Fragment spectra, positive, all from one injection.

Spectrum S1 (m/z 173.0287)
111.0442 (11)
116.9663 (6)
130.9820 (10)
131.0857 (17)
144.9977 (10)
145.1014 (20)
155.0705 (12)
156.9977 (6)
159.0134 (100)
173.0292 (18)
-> Small ions: 111.0442 C6H7O2+. Retention 951 s.

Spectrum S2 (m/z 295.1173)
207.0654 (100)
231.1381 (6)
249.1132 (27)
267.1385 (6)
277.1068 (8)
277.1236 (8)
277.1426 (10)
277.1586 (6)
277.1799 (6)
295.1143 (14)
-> Main product ions: 249.1132 C14H17O4+, 207.0654 C11H11O4+. C15H19O6+; most likely C15H18O6 as [M+H]+. No structure assigned. Retention 952 s.

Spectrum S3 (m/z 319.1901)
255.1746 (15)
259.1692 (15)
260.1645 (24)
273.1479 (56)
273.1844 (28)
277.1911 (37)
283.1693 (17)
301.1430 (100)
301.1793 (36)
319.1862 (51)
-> Main product ions: 301.1793 C19H25O3+, 283.1693 C19H23O2+, 273.1844 C18H25O2+, 273.1479 C17H21O3+. Composition C19H27O4+; not identified further. Retention 952 s.

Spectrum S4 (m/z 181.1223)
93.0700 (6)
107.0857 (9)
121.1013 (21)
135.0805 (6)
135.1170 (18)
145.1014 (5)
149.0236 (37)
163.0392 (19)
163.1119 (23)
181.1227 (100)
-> Main product ions: 163.1119 C11H15O+, 135.1170 C10H15+, 121.1013 C9H13+, 107.0857 C8H11+. Composition C11H17O2+; not identified further. Retention 953 s.

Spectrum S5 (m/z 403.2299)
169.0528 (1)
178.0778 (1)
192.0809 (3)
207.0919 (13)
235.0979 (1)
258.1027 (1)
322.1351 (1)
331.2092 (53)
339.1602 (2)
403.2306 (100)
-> C18H36NaO8+; most likely C18H36O8 as [M+Na]+. No structure assigned. Likely class: Carboxylic acids and derivatives. This scan alone may not settle the call. Retention 954 s.
Structure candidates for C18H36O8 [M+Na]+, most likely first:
- 24% CCC(C)COCCOCCOCCOCCOCCOCCC(=O)O
- 19% CCCCCOCCOCCOCCOCCOCCOCCC(=O)O
- 5% CC(O)COC(C)COC(C)COC(C)COC(C)COCCC(=O)O
- 52% something else

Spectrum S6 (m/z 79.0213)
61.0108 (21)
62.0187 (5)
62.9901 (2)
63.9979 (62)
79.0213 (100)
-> Dimethyl sulfoxide, C[S+](C)[O-]; C2H6OS, [M+H]+. No standard was run. Retention 954 s.
Structure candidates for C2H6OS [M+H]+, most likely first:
- 90% Dimethyl sulfoxide, C[S+](C)[O-]
- 10% something else

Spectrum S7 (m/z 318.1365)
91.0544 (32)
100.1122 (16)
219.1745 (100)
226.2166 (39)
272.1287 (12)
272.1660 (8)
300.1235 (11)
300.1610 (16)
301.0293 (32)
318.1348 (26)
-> Small ions: 100.1122 C6H14N+, 91.0544 C7H7+. Retention 955 s.

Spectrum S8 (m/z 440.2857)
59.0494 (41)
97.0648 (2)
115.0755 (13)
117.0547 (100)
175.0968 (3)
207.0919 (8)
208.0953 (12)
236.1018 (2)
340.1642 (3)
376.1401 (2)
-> Peaks explained: 117.0547 C5H9O3+, 59.0494 C3H7O+. C20H42NO9+; most likely C20H38O9 as [M+NH4]+. No structure assigned. Retention 955 s.

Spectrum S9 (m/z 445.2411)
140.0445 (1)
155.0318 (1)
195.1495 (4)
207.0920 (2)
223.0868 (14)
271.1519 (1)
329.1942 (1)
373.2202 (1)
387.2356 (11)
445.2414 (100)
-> Ion formula probably C20H38NaO9+. This ion alone may not settle the call. Retention 956 s.

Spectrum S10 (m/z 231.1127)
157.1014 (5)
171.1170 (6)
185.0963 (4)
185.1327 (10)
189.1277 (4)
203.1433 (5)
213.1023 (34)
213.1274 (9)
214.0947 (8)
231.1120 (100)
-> Main product ions: 213.1023 C13H13N2O+, 157.1014 C12H13+. C13H15N2O2+; most likely C13H14N2O2 as [M+H]+. No structure assigned. Retention 958 s.

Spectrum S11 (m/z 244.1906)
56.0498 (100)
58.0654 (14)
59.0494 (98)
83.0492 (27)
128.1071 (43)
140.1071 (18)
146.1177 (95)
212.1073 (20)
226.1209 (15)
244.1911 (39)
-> Peaks explained: 146.1177 C7H16NO2+, 59.0494 C3H7O+, 56.0498 C3H6N+. [M+H]+ of C13H25NO3, probably CC(C)(O)CON1C(C)(C)CC(=O)CC1(C)C. Retention 958 s.
Structure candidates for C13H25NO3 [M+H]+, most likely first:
- 75% CC(C)(O)CON1C(C)(C)CC(=O)CC1(C)C
- 25% something else

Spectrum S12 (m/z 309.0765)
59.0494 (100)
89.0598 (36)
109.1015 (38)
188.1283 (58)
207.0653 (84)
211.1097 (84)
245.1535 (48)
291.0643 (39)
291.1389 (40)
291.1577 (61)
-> Ranked ion formulas (unconfirmed): C13H18NaO5S+ 0.14. Small ions: 89.0598 C4H9O2+, 59.0494 C3H7O+. Retention 958 s.

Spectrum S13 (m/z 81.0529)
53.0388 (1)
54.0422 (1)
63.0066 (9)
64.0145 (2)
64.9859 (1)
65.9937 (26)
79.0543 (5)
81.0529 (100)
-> Ion formula probably C5H6N+. What was isolated is the M+1 isotope of that ion. Retention 959 s.

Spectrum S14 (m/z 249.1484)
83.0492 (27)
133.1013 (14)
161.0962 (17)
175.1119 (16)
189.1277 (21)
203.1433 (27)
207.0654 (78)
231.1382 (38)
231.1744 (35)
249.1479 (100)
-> Composition C15H21O3+; not identified further. Retention 959 s.

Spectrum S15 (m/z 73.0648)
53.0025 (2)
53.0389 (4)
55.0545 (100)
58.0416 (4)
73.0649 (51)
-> C4H9O+; most likely C4H8O as [M+H]+. No structure assigned. Likely class: Organooxygen compounds. Retention 961 s.
Structure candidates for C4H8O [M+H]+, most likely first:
- 47% Butanone, CCC(C)=O
- 11% 2-methylpropanal, CC(C)C=O
- 42% something else

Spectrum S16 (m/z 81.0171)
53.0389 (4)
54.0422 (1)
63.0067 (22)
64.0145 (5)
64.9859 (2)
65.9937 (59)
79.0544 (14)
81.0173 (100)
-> Neutral losses: H2O to 63.0067. Retention 963 s.

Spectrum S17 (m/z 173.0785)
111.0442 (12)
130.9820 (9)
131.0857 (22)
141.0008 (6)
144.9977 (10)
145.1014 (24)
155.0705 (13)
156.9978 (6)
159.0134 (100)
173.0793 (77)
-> Ion formula probably C6H14NaO4+. This ion alone may not settle the call. Retention 963 s.

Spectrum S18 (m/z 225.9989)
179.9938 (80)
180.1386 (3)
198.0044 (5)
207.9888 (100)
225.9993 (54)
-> [M+H]+ of C9H7NO2S2, probably 2-(1,3-benzothiazol-2-ylsulfanyl)acetic acid, O=C(O)CSc1nc2ccccc2s1. Likely class: Benzothiazoles. Retention 964 s.
Structure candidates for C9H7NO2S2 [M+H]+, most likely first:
- 79% 2-(1,3-benzothiazol-2-ylsulfanyl)acetic acid, O=C(O)CSc1nc2ccccc2s1
- 21% something else

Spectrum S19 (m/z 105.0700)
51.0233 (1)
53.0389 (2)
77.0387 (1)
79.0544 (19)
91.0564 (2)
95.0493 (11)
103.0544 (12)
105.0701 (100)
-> Main product ions: 79.0544 C6H7+, 77.0387 C6H5+, 53.0389 C4H5+. Composition C8H9+; not identified further. Retention 964 s.

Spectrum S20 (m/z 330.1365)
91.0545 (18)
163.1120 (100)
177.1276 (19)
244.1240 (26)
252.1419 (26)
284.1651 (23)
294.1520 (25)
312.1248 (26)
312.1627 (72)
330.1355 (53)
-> Ion formula probably C15H24NO5S+. This scan alone may not settle the call. Retention 965 s.

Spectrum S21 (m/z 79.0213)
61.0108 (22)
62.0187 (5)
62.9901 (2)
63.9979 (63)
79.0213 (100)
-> Dimethyl sulfoxide, C[S+](C)[O-]; C2H6OS, [M+H]+. No standard was run. Retention 965 s.
Structure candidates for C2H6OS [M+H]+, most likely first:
- 90% Dimethyl sulfoxide, C[S+](C)[O-]
- 10% something else

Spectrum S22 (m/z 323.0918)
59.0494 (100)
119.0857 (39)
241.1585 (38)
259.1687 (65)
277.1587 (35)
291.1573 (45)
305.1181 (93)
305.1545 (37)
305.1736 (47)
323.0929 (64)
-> Small ions: 119.0857 C9H11+, 59.0494 C3H7O+. Retention 968 s.

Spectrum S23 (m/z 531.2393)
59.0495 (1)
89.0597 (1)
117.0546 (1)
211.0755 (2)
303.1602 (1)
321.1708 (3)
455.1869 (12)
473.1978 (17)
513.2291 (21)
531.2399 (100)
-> Peaks explained: 513.2291 C33H29N4O2+, 473.1978 C30H25N4O2+, 455.1869 C30H23N4O+, 321.1708 C19H21N4O+, 303.1602 C19H19N4+, 211.0755 C14H11O2+. C33H31N4O3+; most likely C33H30N4O3 as [M+H]+. No structure assigned. Likely class: Benzimidazoles. Retention 968 s.
Structure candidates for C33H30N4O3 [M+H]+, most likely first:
- 7% CCC(O)c1nc2c(C)cc(-c3nc4ccccc4n3C)cc2n1Cc1ccc(-c2ccccc2C(=O)O)cc1 (in silico)
- 4% Cc1cc(-c2nc3ccccc3n2C)cc2c1nc(C(C)(C)O)n2Cc1ccc(-c2ccccc2C(=O)O)cc1 (in silico)
- 89% something else

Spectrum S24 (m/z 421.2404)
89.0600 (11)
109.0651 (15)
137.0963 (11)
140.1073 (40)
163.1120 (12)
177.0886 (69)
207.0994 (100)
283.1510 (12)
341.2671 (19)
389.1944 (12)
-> [M+H]+ of C16H32N6O7, probably COCOCN(COC)c1nc(N(COC)COC)nc(N(COC)COC)n1. Likely class: Organonitrogen compounds. This scan alone may not settle the call. Retention 970 s.
Structure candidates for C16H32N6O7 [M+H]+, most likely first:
- 70% COCOCN(COC)c1nc(N(COC)COC)nc(N(COC)COC)n1
- 30% something else

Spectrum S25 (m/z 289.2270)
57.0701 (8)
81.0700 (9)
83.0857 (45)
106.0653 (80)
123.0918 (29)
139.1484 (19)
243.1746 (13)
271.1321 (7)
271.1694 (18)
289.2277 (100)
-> Fragment formulas: 243.1746 C17H23O+, 139.1484 C10H19+, 123.0918 C7H11N2+, 106.0653 C7H8N+, 83.0857 C6H11+, 81.0700 C6H9+. Ion formula probably C18H29N2O+. Retention 972 s.
Structure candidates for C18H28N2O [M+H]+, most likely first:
- 43% CC1CCC(C(C)C)C(C(=O)NCCc2ccccn2)C1
- 57% something else

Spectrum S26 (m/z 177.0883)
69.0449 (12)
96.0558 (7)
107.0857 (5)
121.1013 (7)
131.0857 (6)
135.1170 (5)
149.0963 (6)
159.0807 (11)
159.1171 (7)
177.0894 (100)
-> Ion formula probably C7H9N6+. The call may need more than this one scan. Retention 972 s.

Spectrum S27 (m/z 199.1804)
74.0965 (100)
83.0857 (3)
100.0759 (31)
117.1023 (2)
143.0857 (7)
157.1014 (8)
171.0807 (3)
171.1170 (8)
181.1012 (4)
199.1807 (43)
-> Peaks explained: 100.0759 C5H10NO+, 74.0965 C4H12N+. [M+H]+ of C11H22N2O; a weak lead is 3-cyclohexyl-1,1-diethylurea, CCN(CC)C(=O)NC1CCCCC1 or something close to it. Likely class: Organic carbonic acids and derivatives. Retention 973 s.
Structure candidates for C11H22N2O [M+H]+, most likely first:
- 27% 3-cyclohexyl-1,1-diethylurea, CCN(CC)C(=O)NC1CCCCC1
- 73% something else

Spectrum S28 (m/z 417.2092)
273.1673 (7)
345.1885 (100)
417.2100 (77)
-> Assigned ions: 345.1885 C15H30NaO7+, 273.1673 C12H26NaO5+. C18H34NaO9+; most likely C18H34O9 as [M+Na]+. No structure assigned. Retention 973 s.
Structure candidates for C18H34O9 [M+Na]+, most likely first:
- 18% C=CCOCCOCCOCCOCCOCCOCCOCCC(=O)O
- 82% something else

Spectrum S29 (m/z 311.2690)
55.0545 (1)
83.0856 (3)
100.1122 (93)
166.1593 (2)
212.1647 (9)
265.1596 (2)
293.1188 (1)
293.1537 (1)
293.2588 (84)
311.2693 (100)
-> Fragments: 293.2588 C18H33N2O+, 100.1122 C6H14N+. Tentatively 1,8-diazacycloicosane-9,20-dione, O=C1CCCCCCCCCCC(=O)NCCCCCCN1 (C18H34N2O2, [M+H]+). Retention 975 s.
Structure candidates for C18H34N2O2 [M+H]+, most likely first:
- 52% 1,8-diazacycloicosane-9,20-dione, O=C1CCCCCCCCCCC(=O)NCCCCCCN1
- 48% something else

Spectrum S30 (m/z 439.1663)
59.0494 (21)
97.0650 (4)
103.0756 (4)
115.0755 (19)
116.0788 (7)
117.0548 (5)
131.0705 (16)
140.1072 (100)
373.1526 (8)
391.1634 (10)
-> Ranked ion formulas (unconfirmed): C17H32N2O7PS+ 0.55; C22H28N2NaO4S+ 0.09. Assuming C17H32N2O7PS+: fragment formulas: 140.1072 C8H14NO+, 131.0705 C6H11O3+, 115.0755 C6H11O2+, 59.0494 C3H7O+. Retention 975 s.

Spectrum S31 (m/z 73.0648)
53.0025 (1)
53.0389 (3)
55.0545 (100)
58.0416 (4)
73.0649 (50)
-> C4H9O+; most likely C4H8O as [M+H]+. No structure assigned. Likely class: Organooxygen compounds. Retention 976 s.
Structure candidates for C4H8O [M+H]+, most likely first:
- 47% Butanone, CCC(C)=O
- 11% 2-methylpropanal, CC(C)C=O
- 42% something else

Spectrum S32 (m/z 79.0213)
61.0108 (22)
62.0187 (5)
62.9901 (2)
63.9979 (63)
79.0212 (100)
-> Dimethyl sulfoxide, C[S+](C)[O-]; C2H6OS, [M+H]+. No standard was run. Retention 976 s.
Structure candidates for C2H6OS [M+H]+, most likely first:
- 90% Dimethyl sulfoxide, C[S+](C)[O-]
- 10% something else

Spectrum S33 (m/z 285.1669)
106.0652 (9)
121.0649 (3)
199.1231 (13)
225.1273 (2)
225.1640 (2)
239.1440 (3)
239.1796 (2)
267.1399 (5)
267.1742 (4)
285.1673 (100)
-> Likely calcium adduct ion: CaC13H29N2S+. Retention 979 s.

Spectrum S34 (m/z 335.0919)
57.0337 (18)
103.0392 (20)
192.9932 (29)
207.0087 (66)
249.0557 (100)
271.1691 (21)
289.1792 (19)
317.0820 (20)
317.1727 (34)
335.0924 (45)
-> Ion formula probably C15H20NaO5S+. This ion alone may not settle the call. Retention 979 s.

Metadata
Instrument: Q Exactive HF
Study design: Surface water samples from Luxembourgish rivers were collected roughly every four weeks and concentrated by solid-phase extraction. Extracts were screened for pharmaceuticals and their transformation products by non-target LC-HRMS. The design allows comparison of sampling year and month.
Sample metadata: method: LC-HRMS Q Exactive HF, positive mode; material: river surface water; extract: solid-phase extraction (HLB disk), acetonitrile/water 10:90; setting: river, Luxembourg monitoring
Study: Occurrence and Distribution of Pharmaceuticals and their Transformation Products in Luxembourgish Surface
